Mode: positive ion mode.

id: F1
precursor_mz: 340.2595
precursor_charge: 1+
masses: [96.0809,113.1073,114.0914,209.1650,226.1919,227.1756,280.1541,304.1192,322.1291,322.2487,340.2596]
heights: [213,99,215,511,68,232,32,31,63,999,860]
Mass differences fit H2O to 322.2487. Fragments: 322.2487 C18H32N3O2+, 227.1756 C12H23N2O2+, 209.1650 C12H21N2O+, 114.0914 C6H12NO+, 113.1073 C6H13N2+, 96.0809 C6H10N+. [M+H]+ of C18H33N3O3, probably O=C1CCCCCNC(=O)CCCCCNC(=O)CCCCCN1. Likely class: Lactams. RT 3.6 min.
Ranked candidates for C18H33N3O3 [M+H]+: 74% O=C1CCCCCNC(=O)CCCCCNC(=O)CCCCCN1; 26% other

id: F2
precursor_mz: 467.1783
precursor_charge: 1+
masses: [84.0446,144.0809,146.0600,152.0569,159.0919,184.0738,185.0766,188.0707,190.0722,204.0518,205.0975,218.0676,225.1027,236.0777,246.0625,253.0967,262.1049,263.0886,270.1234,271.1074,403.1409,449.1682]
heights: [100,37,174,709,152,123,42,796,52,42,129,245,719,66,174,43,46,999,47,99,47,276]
Mass differences fit H2O to 449.1682. Fragments: 263.0886 C10H11N6O3+, 188.0707 C11H10NO2+. Likely formula C21H22N8O5 ([M+H]+, ion C21H23N8O5+). Likely class: Carboxylic acids and derivatives. RT 3.6 min.

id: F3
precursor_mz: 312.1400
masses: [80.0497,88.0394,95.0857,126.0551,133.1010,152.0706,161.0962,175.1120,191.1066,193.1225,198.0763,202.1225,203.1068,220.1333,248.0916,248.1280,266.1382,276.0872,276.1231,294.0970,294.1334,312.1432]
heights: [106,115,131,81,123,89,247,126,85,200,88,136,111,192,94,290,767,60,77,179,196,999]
Fragments with one fitting formula: 126.0551 C6H8NO2+, 95.0857 C7H11+, 88.0394 C3H6NO2+, 80.0497 C5H6N+. RT 3.7 min.

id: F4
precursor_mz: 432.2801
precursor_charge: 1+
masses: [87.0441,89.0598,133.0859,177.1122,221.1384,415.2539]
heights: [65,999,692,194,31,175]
Mass differences fit NH3 to 415.2539. Main product ions: 177.1122 C8H17O4+, 89.0598 C4H9O2+. [M+NH4]+ of C18H38O10, probably Nonaethylene glycol, OCCOCCOCCOCCOCCOCCOCCOCCOCCO. Likely class: Organooxygen compounds. RT 3.7 min.
Ranked candidates for C18H38O10 [M+NH4]+: 88% Nonaethylene glycol, OCCOCCOCCOCCOCCOCCOCCOCCOCCO; 12% other

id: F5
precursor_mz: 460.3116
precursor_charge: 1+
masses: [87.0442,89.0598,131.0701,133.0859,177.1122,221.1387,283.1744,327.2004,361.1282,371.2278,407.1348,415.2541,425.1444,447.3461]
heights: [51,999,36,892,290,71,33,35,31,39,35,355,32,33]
Mass differences fit C2H7N to 415.2541. Fragment formulas: 415.2541 C18H39O10+, 89.0598 C4H9O2+. Tentatively PEG-10EO, CCOCCOCCOCCOCCOCCOCCOCCOCCOCCO (C20H42O10, [M+NH4]+). Likely class: Organooxygen compounds. RT 3.7 min.
Ranked candidates for C20H42O10 [M+NH4]+: 54% PEG-10EO, CCOCCOCCOCCOCCOCCOCCOCCOCCOCCO; 46% other

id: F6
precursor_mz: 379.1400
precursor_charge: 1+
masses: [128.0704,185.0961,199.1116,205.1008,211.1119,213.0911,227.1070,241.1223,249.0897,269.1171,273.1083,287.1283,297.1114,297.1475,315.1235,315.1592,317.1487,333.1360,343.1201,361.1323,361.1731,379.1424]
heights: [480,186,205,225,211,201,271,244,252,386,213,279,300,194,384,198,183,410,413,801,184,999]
Mass differences fit 2 H2O to 343.1201, CH2O2 to 333.1360, CH2O2 + H2O to 315.1235. Fragments with one fitting formula: 128.0704 C6H10NO2+. Candidate ion formulas, none certain: C19H24ClN2O4+, score 0.12. RT 3.8 min.

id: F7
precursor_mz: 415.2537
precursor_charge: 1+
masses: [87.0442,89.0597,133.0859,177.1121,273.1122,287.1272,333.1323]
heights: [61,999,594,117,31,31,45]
Main product ions: 177.1121 C8H17O4+, 89.0597 C4H9O2+, 87.0442 C4H7O2+. [M+H]+ of C18H38O10, probably Nonaethylene glycol, OCCOCCOCCOCCOCCOCCOCCOCCOCCO. Likely class: Organooxygen compounds. RT 3.8 min.
Ranked candidates for C18H38O10 [M+H]+: 89% Nonaethylene glycol, OCCOCCOCCOCCOCCOCCOCCOCCOCCO; 11% other

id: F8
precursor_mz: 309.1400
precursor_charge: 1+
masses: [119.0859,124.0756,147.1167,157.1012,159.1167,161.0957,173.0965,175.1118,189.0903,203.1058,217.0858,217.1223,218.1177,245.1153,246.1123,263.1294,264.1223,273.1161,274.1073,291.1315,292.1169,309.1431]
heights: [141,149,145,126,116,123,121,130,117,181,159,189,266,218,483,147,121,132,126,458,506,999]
Fragments with one fitting formula: 157.1012 C12H13+, 119.0859 C9H11+. RT 3.8 min.

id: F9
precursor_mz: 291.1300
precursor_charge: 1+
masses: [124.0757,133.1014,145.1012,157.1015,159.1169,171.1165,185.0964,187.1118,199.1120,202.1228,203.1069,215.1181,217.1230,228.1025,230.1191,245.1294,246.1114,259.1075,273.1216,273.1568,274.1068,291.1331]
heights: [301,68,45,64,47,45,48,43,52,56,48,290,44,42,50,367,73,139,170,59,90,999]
Fragments with one fitting formula: 124.0757 C7H10NO+. RT 3.8 min.

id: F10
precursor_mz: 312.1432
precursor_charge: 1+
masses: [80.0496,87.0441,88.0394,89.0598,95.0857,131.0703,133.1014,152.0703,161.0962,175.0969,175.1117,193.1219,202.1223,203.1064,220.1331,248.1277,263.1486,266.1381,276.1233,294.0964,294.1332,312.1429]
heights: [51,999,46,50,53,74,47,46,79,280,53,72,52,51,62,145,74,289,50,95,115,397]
Mass differences fit H2O to 294.1332, CH2O2 to 266.1381, CH2O2 + H2O to 248.1277. Fragment formulas: 294.1332 C15H20NO5+, 266.1381 C14H20NO4+, 248.1277 C14H18NO3+, 175.0969 C8H15O4+, 161.0962 C11H13O+, 87.0441 C4H7O2+. Tentatively Domoic acid, CC(=CC=CC(C)C(=O)O)C1CNC(C(=O)O)C1CC(=O)O (C15H21NO6, [M+H]+). RT 3.8 min.
Ranked candidates for C15H21NO6 [M+H]+: 51% Domoic acid, CC(=CC=CC(C)C(=O)O)C1CNC(C(=O)O)C1CC(=O)O; 49% other

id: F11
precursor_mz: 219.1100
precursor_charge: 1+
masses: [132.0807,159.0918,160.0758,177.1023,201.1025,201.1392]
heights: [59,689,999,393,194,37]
Candidate ion formulas, none certain: C10H16N2NaO2+, score 0.16. RT 3.8 min.

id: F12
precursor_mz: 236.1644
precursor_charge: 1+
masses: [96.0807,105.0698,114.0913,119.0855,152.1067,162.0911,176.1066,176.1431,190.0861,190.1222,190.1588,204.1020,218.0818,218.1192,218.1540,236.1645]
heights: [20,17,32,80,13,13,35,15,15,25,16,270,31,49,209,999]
Mass differences fit H2O to 218.1540. Assigned ions: 218.1540 C14H20NO+, 176.1066 C11H14NO+, 119.0855 C9H11+, 114.0913 C6H12NO+. Ion formula C14H22NO2+; adduct and structure open. RT 3.8 min.

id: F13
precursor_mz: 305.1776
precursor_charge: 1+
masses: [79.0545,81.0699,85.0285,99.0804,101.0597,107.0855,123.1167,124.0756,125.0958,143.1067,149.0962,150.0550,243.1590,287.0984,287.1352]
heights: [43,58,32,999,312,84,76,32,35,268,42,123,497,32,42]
Candidate ion formulas, none certain: C15H29O4S+, score 0.85. If right, neutral C15H28O4S, [M+H]+. Assuming C15H29O4S+: fragments: 243.1590 C13H23O4+, 143.1067 C8H15O2+, 123.1167 C9H15+, 107.0855 C8H11+, 101.0597 C5H9O2+, 99.0804 C6H11O+. RT 3.9 min.

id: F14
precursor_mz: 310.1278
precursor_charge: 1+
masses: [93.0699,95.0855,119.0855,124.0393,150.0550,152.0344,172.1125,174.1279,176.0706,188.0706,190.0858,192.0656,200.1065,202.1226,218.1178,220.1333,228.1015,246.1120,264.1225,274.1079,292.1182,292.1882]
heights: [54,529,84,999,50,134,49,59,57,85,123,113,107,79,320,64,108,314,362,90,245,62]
Likely calcium adduct ion: CaC12H25NO4Na+. RT 3.9 min.

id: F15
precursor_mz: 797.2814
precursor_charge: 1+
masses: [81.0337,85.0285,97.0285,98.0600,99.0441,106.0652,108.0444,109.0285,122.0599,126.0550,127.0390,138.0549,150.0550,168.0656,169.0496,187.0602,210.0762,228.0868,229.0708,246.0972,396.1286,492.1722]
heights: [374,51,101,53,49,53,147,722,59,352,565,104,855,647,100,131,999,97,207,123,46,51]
Fragments: 210.0762 C10H12NO4+, 150.0550 C8H8NO2+, 109.0285 C6H5O2+. Tentative composition C32H49N2O21+. RT 3.9 min.

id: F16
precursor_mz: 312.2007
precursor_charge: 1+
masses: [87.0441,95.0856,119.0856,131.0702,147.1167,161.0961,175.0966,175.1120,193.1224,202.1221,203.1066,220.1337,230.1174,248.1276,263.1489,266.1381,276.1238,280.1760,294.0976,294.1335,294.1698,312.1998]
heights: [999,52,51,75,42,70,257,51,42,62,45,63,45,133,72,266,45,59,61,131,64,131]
Likely formula C13H26O7 ([M+NH4]+, ion C13H30NO7+). A better scan would help confirm this. RT 3.9 min.
Ranked candidates for C13H26O7 [M+NH4]+: 15% COCCOCCOCCOCCOCCOC(C)=O; 5% 2-methoxy-1,4,7,10,13,16-hexaoxacyclooctadecane, COC1COCCOCCOCCOCCOCCO1; 3% COCCOCCOCCOCCOCCOCC=O; 77% other

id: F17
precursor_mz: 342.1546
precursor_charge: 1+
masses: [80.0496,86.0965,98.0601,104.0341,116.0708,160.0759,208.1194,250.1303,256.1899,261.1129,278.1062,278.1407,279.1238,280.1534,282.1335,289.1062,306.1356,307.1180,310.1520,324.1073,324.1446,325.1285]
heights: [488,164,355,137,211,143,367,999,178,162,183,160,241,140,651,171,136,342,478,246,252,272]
Mass differences fit NH3 to 325.1285, H2O to 324.1446, H2O + NH3 to 307.1180, C2H4O2 to 282.1335. Main product ions: 282.1335 C14H20NO5+, 98.0601 C5H8NO+, 80.0496 C5H6N+. Ion formula C16H24NO7+; adduct and structure open. RT 3.9 min.

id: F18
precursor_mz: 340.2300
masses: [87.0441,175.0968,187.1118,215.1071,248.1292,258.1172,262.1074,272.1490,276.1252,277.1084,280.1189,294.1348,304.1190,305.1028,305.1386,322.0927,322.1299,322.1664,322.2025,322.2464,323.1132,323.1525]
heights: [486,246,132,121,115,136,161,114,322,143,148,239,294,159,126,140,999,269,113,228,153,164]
Fragments with one fitting formula: 87.0441 C4H7O2+. RT 3.9 min.

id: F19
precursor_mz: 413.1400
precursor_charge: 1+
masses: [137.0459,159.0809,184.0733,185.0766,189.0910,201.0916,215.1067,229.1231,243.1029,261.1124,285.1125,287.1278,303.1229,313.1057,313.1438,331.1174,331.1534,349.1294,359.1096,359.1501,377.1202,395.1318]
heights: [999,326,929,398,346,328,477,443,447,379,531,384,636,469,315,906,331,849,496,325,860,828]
Likely calcium adduct ion: CaC14H31NO8S+. A better scan would help confirm this. RT 3.9 min.

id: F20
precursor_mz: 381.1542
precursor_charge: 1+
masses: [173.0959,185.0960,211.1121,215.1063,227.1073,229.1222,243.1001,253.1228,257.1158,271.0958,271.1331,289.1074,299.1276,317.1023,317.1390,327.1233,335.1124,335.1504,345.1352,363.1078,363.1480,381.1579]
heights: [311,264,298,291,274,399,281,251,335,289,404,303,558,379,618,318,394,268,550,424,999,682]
Mass differences fit C2H6O to 335.1124, 3 H2O to 327.1233, CH2O2 + H2O to 317.1390. RT 4.0 min.

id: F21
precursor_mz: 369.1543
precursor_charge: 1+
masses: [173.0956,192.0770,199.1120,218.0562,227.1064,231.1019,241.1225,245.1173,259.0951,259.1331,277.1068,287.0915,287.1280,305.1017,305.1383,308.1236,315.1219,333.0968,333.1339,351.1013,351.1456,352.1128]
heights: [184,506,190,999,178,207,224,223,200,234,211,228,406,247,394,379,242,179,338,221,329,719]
Mass differences fit 2 H2O to 333.1339, 3 H2O to 315.1219, CH2O2 + H2O to 305.1383. Fragments: 333.1339 C18H21O6+, 305.1383 C17H21O5+, 305.1017 C16H17O6+, 287.1280 C17H19O4+. Likely formula C18H24O8 ([M+H]+, ion C18H25O8+). RT 4.0 min.

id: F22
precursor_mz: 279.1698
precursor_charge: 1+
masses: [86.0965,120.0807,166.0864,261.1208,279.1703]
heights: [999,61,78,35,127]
Peaks explained: 166.0864 C9H12NO2+, 86.0965 C5H12N+. Tentatively H-Leu-Phe-OH, CC(C)CC(N)C(=O)NC(Cc1ccccc1)C(=O)O or a related isomer (C15H22N2O3, [M+H]+). Likely class: Carboxylic acids and derivatives. RT 4.0 min.
Ranked candidates for C15H22N2O3 [M+H]+: 27% H-Leu-Phe-OH, CC(C)CC(N)C(=O)NC(Cc1ccccc1)C(=O)O; 7% H-Ile-Phe, CCC(C)C(N)C(=O)NC(Cc1ccccc1)C(=O)O; 66% other

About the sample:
Source given for the study: environmental samples
Instrument: Q Exactive
Extract: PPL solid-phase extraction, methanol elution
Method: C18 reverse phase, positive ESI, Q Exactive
Latitude and longitude as deposited: 34.85 N, 121.58 W
Material: seawater dissolved organic matter
Dataset: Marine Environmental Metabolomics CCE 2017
